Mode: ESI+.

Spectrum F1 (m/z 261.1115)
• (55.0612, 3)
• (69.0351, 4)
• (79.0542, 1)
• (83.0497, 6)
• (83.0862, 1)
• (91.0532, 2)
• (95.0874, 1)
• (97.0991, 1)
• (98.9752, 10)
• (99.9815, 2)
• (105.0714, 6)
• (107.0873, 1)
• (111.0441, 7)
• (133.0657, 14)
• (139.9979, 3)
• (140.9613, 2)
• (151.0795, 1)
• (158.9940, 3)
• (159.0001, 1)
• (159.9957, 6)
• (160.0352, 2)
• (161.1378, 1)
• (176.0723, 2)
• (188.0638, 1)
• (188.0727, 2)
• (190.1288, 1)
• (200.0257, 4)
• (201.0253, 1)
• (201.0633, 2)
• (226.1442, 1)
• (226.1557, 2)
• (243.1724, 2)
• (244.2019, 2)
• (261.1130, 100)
The ion is C15H17O4+. This scan alone may not settle the call. Eluted at 1.0 min.

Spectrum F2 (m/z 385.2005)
• (105.0692, 2)
• (133.0646, 100) C9H9O+
• (235.1302, 4)
• (251.1272, 56) C14H19O4+
• (367.1879, 3)
• (385.2005, 15) precursor
C23H29O5+; most likely C23H28O5 as [M+H]+. No structure assigned. Eluted at 1.0 min.

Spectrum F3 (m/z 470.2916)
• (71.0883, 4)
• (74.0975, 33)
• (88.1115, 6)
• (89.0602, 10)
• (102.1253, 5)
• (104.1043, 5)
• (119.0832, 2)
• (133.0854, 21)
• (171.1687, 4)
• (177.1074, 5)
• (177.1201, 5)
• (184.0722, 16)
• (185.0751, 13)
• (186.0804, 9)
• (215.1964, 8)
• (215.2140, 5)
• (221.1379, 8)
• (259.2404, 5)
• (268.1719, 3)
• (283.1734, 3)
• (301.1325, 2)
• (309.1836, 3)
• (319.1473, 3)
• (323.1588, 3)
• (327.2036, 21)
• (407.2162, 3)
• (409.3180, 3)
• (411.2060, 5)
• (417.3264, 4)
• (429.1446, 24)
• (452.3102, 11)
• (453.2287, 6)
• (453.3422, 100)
Small ions: 89.0602 C4H9O2+, 88.1115 C5H14N+. Eluted at 1.0 min.

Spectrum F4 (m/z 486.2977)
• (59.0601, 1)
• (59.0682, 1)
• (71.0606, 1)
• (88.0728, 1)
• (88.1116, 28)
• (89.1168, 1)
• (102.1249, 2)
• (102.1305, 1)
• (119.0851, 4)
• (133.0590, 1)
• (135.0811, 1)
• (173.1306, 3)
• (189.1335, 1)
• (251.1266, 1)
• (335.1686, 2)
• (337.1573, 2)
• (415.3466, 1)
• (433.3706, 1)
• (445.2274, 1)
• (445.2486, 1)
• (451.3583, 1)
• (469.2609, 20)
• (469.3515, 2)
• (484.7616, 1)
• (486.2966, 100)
Small ions: 119.0851 C9H11+, 88.1116 C5H14N+. Eluted at 1.0 min.

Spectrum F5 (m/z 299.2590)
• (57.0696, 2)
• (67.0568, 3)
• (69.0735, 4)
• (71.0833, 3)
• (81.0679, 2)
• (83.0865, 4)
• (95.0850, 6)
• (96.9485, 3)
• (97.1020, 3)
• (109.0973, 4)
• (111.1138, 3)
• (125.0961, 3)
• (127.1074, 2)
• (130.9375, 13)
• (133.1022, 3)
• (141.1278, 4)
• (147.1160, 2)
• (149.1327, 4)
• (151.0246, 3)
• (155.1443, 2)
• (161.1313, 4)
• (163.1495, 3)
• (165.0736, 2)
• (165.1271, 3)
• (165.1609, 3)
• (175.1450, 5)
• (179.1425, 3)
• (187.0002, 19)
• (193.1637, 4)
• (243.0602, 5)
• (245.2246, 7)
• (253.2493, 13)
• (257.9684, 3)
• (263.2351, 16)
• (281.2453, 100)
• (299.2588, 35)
The ion is C18H35O3+. This scan alone may not settle the call. Eluted at 1.0 min.

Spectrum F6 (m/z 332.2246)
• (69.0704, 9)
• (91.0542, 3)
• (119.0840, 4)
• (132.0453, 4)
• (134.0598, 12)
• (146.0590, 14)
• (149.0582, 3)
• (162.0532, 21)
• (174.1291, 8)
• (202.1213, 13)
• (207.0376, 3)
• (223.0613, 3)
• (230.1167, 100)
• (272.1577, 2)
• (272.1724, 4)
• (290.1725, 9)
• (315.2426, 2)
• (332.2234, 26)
Small ions: 69.0704 C5H9+. Formula candidates: C20H30NO3+ (50% of fragment height). Eluted at 1.1 min.

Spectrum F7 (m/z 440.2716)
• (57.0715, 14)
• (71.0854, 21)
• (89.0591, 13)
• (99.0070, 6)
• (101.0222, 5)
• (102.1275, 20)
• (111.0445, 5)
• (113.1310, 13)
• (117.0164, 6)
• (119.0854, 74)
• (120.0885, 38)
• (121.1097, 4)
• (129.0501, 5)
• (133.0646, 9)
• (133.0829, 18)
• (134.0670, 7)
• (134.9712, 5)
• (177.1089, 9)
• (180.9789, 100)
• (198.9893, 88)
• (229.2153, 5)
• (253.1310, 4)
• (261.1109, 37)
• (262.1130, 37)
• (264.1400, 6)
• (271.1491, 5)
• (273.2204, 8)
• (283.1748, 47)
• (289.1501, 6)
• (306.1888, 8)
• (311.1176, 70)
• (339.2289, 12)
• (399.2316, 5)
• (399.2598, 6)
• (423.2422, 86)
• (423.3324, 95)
Precursor loses NH3 to 423.2422. Small ions: 119.0854 C9H11+, 102.1275 C6H16N+, 99.0070 C4H3O3+, 89.0591 C4H9O2+, 71.0854 C5H11+. Eluted at 1.1 min.

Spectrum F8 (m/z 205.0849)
• (57.0701, 4)
• (65.0383, 2)
• (91.0538, 2)
• (103.0015, 3)
• (118.0883, 8)
• (121.0258, 4)
• (127.9545, 4)
• (145.0082, 13)
• (145.0478, 3)
• (149.0224, 100) C8H5O3+
• (163.9661, 3)
• (170.1197, 8)
• (186.9946, 9)
• (188.0924, 4)
Tentatively Monobutyl phthalate, CCCCOC(=O)c1ccccc1C(=O)O or a related isomer (C12H14O4, [M+H-H2O]+). This scan alone may not settle the call. Eluted at 1.1 min.
Structure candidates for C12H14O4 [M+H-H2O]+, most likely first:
- Monobutyl phthalate, CCCCOC(=O)c1ccccc1C(=O)O (0.41)
- not listed (0.59)

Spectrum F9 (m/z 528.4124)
• (85.0996, 1)
• (87.0440, 1)
• (88.1111, 2)
• (89.0593, 3) C4H9O2+
• (133.0839, 6)
• (135.0804, 1) C9H11O+
• (141.1665, 1)
• (161.1248, 1)
• (177.1086, 3)
• (185.1918, 1)
• (221.1337, 1)
• (221.1461, 1)
• (229.2164, 2) C14H29O2+
• (273.2434, 2) C16H33O3+
• (327.2125, 1)
• (334.0654, 1)
• (371.2272, 12) C16H35O9+
• (385.2754, 2)
• (386.2864, 1)
• (387.2821, 10)
• (395.3560, 1)
• (415.2137, 3)
• (457.3065, 1)
• (467.3652, 1)
• (469.2360, 3)
• (469.2604, 2)
• (493.3707, 1) C26H53O8+
• (493.4281, 1)
• (510.3221, 1)
• (511.2732, 3)
• (511.3317, 1)
• (511.3852, 20) C26H55O9+
• (516.2755, 1)
• (516.3073, 1)
• (526.7201, 1)
• (528.4094, 100) precursor
Tentatively CCCCCCCCCCOCCOCCOCCOCCOCCOCCOCCOCCO or a related isomer (C26H54O9, [M+NH4]+). Likely class: Organooxygen compounds. Eluted at 1.1 min.
Structure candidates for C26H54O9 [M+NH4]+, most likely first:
- CCCCCCCCCCOCCOCCOCCOCCOCCOCCOCCOCCO (0.54)
- CC(C)CCCCCCCOCCOCCOCCOCCOCCOCCOCCOCCO (0.04)
- not listed (0.42)

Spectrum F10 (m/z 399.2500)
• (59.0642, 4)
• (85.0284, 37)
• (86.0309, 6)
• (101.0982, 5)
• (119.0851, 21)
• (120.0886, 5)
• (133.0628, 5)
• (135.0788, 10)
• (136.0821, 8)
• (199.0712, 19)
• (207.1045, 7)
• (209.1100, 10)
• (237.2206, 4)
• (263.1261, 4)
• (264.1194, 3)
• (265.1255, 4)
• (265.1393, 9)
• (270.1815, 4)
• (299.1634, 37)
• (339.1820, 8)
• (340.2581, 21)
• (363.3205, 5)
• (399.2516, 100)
The ion is C18H40O7P+. This scan alone may not settle the call. Eluted at 1.1 min.

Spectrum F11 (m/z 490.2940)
• (86.0963, 1)
• (104.1048, 4)
• (119.0831, 2)
• (146.9809, 1)
• (146.9869, 1)
• (159.1120, 1)
• (279.1254, 2)
• (285.2414, 6) C17H33O3+
• (416.2098, 4)
• (417.2226, 6)
• (431.2174, 39) C19H37NaO7P+
• (455.2276, 6)
• (472.3011, 2)
• (473.2678, 4)
• (490.2926, 100) precursor
A weak lead: LPC 14:0, C22H46NO7P, [M+Na]+. Eluted at 1.1 min.

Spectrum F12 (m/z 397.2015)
• (69.0355, 1)
• (83.0493, 1)
• (91.0536, 1)
• (95.0499, 2) C6H7O+
• (101.0236, 3) C4H5O3+
• (105.0708, 1)
• (107.0855, 8) C8H11+
• (111.0435, 2) C6H7O2+
• (113.0591, 1)
• (119.0847, 20) C9H11+
• (129.0522, 3)
• (133.0639, 13) C9H9O+
• (133.0998, 2)
• (135.0799, 29) C9H11O+
• (142.0745, 1)
• (143.0868, 1)
• (145.0997, 3)
• (149.0939, 5)
• (156.0928, 1)
• (157.0993, 3)
• (161.0949, 2) C11H13O+
• (171.1163, 4) C13H15+
• (173.0961, 2) C12H13O+
• (175.1104, 1)
• (199.1112, 5) C14H15O+
• (207.1010, 25) C12H15O3+
• (217.1219, 3) C14H17O2+
• (263.1283, 30) C15H19O4+
• (380.3127, 1)
• (397.2017, 100) precursor
Best ion formula, uncertain: C24H29O5+. Eluted at 1.2 min.
Structure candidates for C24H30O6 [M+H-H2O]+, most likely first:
- Dimethyldibenzylidene sorbitol, Cc1ccc(C2OC3COC(c4ccc(C)c(C)c4)OC3C(C(O)CO)O2)cc1C (0.10)
- Cc1cc(C)cc(C2OC3COC(c4cc(C)cc(C)c4)OC3C(C(O)CO)O2)c1 (0.03)
- not listed (0.87)

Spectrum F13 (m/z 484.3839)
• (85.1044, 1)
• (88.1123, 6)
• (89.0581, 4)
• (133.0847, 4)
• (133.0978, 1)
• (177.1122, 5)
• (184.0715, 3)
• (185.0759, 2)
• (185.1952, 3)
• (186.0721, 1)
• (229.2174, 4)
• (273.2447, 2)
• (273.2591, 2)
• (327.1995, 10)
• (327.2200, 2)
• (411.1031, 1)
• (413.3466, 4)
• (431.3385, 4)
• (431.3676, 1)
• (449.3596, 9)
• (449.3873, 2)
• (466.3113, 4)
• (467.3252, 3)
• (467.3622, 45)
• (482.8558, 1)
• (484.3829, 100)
The ion is C24H54NO8+. This scan alone may not settle the call. Eluted at 1.2 min.

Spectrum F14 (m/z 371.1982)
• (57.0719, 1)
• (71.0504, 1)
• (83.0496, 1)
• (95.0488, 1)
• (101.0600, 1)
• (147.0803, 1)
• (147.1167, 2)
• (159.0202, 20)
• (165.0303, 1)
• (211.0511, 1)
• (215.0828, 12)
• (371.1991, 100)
Reads as metal adduct ion. Eluted at 1.3 min.

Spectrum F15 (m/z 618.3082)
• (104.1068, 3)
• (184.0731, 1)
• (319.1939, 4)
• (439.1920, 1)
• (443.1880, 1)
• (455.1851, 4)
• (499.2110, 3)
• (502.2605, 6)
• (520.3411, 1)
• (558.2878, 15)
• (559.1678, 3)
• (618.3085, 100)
Precursor loses C2H4O2 to 558.2878. Small ions: 104.1068 C5H14NO+. Commonly read as 104.1068 (choline), though other structures fit. Eluted at 1.4 min.

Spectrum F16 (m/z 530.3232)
• (86.0966, 1)
• (104.1068, 3) C5H14NO+
• (119.0854, 1)
• (146.9809, 2) C2H5NaO4P+
• (184.0719, 1)
• (313.2758, 1)
• (325.2750, 2) C20H37O3+
• (330.2754, 1)
• (389.2733, 11)
• (459.2521, 4)
• (471.2490, 30) C22H41NaO7P+
• (479.1956, 3)
• (483.2533, 5)
• (512.3078, 1)
• (513.2962, 1) C25H47NaO7P+
• (518.3219, 15)
• (520.3343, 1)
• (520.3540, 1)
• (528.6132, 1)
• (530.3222, 100) precursor
Best ion formula, uncertain: C25H50NNaO7P+. Eluted at 1.5 min.

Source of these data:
Species: Mus musculus
Study design: Male C57BL6 mice were fed control or high-fat diet, some given streptozotocin, and some switched back from high-fat to control chow (diet reversal). Plasma, sciatic nerve and dorsal root ganglia were collected at 16 or 24 weeks of age to study effects on neuropathy by lipidomics.
Material: plasma
Treatment: control diet
Time: 24 weeks of age
Strain: C57BL/6
Project: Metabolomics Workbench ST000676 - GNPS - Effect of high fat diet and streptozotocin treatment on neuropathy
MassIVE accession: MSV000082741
